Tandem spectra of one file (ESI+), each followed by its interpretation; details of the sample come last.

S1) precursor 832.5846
184.073:100[C5H15NO4P+] 185.073:16 649.520:17 650.512:14 651.527:19 773.517:13 774.544:12[C45H77NO7P+ (C3H6O lost)] 776.598:10 829.607:17 832.578:76[precursor]
Assignment: C48H83NO8P+; most likely C48H82NO8P as [M+H]+. No structure assigned. Likely class: Glycerophospholipids. (p = 0.83). RT 13.2 min.

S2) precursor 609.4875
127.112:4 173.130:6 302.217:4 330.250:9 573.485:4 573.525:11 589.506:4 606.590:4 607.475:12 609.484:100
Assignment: Ion formula probably C40H65O4+. RT 13.6 min.

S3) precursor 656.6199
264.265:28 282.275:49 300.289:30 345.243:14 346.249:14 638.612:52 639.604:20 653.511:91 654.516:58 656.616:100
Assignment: Ion formula probably C40H82NO5+. RT 13.7 min.

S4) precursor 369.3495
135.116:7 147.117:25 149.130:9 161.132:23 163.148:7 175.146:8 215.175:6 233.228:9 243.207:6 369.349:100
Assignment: Composition C27H45+; not identified further. A better scan would help confirm this. RT 13.2 min.

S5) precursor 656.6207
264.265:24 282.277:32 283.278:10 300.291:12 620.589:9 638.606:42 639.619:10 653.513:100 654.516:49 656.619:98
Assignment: Ion formula probably C40H82NO5+. A better scan would help confirm this. RT 13.7 min.

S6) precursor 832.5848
146.979:14 184.071:100 185.077:9 341.301:4 649.512:8 650.524:8 651.556:5 773.505:9[C43H75NaO8P+ (C3H9N lost)] 774.515:13[C43H76NaO8P+•] 832.581:86[precursor]
Assignment: Ion formula probably C46H84NNaO8P+. (p = 0.61). RT 13.3 min.

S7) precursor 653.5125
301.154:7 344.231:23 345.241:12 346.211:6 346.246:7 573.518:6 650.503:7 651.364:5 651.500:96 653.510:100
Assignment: Ion formula probably C40H70NaO5+. This ion alone may not settle the call. RT 13.5 min.

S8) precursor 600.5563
264.270:12 265.257:16 282.278:38[C18H36NO+] 283.281:16 564.527:7 582.542:30[C36H72NO4+ (H2O lost)] 583.553:9 597.524:14 598.536:9 600.555:100[precursor]
Assignment: A weak lead: Cer 36:0;O4, C36H73NO5, [M+H]+. A better scan would help confirm this. (p = 0.54). RT 13.6 min.

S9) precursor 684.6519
264.267:33[C18H34N+] 282.278:56[C18H36NO+] 283.282:14 300.289:26[C18H38NO2+] 310.311:10 664.623:24 666.635:37[C42H84NO4+ (H2O lost)] 667.642:15 682.631:46 684.650:100[precursor]
Assignment: A weak lead: Cer 42:0;O4, C42H85NO5, [M+H]+. (p = 0.58). RT 13.6 min.

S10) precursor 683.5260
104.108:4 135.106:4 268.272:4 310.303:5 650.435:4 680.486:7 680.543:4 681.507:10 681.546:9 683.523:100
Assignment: Ion formula probably C43H71O6+. A better scan would help confirm this. RT 13.4 min.

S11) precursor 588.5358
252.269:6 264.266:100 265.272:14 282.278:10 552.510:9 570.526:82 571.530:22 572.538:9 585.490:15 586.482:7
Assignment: Composition C38H70NO3+; not identified further. A better scan would help confirm this. RT 13.5 min.

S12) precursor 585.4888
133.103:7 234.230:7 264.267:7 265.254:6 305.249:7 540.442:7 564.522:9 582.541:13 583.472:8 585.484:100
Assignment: Ion formula probably C38H65O4+. A better scan would help confirm this. RT 13.4 min.

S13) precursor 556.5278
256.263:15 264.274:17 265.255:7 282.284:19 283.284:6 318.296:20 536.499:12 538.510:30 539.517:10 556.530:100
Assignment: Composition C34H70NO4+; not identified further. RT 13.3 min.

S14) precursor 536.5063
252.264:23 253.272:12 264.267:100[C18H34N+] 265.268:11 282.279:26[C18H36NO+] 372.111:12 507.495:11 518.492:29[C34H64NO2+ (H2O lost)] 519.493:10 536.504:92[precursor]
Assignment: A weak lead: Cer 34:2;O2, C34H65NO3, [M+H]+. A better scan would help confirm this. (p = 0.69). RT 13.3 min.

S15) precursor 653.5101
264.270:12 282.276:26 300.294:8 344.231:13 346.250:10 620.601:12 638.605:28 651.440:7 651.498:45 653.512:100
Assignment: No annotation. RT 13.7 min.

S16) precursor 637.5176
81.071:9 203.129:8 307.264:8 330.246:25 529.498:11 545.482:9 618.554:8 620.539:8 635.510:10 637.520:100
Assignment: Fragments with one fitting formula: 81.071 C6H9+. RT 13.7 min.

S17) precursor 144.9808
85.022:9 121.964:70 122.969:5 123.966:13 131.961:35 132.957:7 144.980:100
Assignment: Likely inorganic or metal-containing ion. (p = 0.80). RT 13.6 min.

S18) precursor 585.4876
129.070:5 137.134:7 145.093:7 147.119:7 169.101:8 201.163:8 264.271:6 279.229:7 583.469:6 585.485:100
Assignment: Ion formula probably C38H65O4+. RT 13.3 min.

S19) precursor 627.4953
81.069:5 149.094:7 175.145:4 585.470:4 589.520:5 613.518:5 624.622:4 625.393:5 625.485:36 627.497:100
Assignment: Ion formula probably C40H67O5+. A better scan would help confirm this. RT 13.4 min.

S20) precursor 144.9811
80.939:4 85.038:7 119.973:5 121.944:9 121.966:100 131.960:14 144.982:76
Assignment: Likely inorganic or metal-containing ion. (p = 0.80). RT 13.5 min.

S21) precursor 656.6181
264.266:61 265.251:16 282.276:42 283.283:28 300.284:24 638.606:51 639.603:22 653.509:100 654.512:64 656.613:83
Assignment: Composition C40H82NO5+; not identified further. RT 13.6 min.

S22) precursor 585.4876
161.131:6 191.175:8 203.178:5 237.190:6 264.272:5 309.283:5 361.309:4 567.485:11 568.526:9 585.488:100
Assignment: Ion formula probably C38H65O4+. RT 13.2 min.

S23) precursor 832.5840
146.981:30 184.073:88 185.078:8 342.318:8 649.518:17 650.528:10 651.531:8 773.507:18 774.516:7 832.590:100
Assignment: Mass differences fit C3H9N to 773.507. RT 13.4 min.

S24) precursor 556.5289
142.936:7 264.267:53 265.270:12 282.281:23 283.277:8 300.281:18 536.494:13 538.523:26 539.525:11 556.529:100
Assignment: A weak lead: Cer 34:0;O3, C34H69NO4, [M+H]+. RT 13.3 min.

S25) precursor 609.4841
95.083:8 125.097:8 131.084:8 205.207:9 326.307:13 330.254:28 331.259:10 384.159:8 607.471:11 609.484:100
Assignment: Ion formula probably C40H65O4+. A better scan would help confirm this. RT 13.6 min.

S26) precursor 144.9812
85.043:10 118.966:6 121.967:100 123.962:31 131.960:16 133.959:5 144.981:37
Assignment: Likely inorganic or metal-containing ion. (p = 0.80). RT 13.6 min.

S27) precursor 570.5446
264.267:15[C18H34N+] 266.282:26[C18H36N+] 268.274:10 284.294:28[C18H38NO+] 534.524:29[C35H68NO2+ (2 H2O lost)] 535.528:15 552.535:65[C35H70NO3+ (H2O lost)] 553.543:20 567.566:13 570.543:100[precursor]
Assignment: C35H72NO4+; most likely C35H71NO4 as [M+H]+. No structure assigned. Likely class: Sphingolipids. (p = 0.99). RT 13.5 min.

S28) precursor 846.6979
137.136:18 264.263:16 282.283:18 648.603:17 666.636:19[C42H84NO4+] 667.637:26[C46H83O2+] 684.651:100[C42H86NO5+] 685.661:33 686.670:20 808.013:14
Assignment: Probably HexCer 42:0;O4, C48H95NO10, as [M+H]+. (p = 0.75). RT 13.3 min.

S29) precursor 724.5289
91.058:18 95.084:19[C7H11+] 119.087:18 184.073:72[C5H15NO4P+] 337.269:21 361.272:100[C23H37O3+] 364.262:42 484.290:31[C26H45O6P+•] 721.590:15 724.519:61[precursor]
Assignment: C41H75NO7P+; most likely C41H74NO7P as [M+H]+. No structure assigned. (p = 0.75). RT 13.6 min.

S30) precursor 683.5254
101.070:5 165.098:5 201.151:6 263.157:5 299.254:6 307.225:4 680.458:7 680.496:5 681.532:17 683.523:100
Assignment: Ion formula probably C43H71O6+. A better scan would help confirm this. RT 13.4 min.

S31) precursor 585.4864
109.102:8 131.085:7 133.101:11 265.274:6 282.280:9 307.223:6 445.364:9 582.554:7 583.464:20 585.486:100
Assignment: Ion formula probably C38H65O4+. RT 13.3 min.

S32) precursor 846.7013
184.072:24[C9H12O4+•] 282.276:54[C18H36NO+] 300.288:12[C18H38NO2+] 649.617:12[C45H79NO+•] 666.642:38 667.648:41 684.652:100 685.647:44[C46H85O3+] 782.565:16 846.703:13[precursor]
Assignment: Composition C48H96NO10+; not identified further. (p = 0.98). RT 13.2 min.

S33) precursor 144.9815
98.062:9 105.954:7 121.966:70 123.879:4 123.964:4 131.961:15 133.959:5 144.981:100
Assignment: Likely inorganic or metal-containing ion. (p = 0.80). RT 13.6 min.

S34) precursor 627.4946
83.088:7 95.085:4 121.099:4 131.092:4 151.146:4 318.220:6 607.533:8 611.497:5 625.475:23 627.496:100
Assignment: Fragments with one fitting formula: 95.085 C7H11+. RT 13.5 min.

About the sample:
Organism: Mus musculus
Mass spectrometer: maXis
Study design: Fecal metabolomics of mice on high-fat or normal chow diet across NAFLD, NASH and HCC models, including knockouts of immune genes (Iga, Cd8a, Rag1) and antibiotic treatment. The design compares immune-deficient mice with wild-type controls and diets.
Run details: strain: C57Bl/6; time: 6 months; treatment: high-fat diet; method: reverse phase C18, ESI positive, maXis Impact HD; antibiotics: none; health: NASH, obesity; extract: ethanol-water (9:1); material: feces; genotype: wild type
Project: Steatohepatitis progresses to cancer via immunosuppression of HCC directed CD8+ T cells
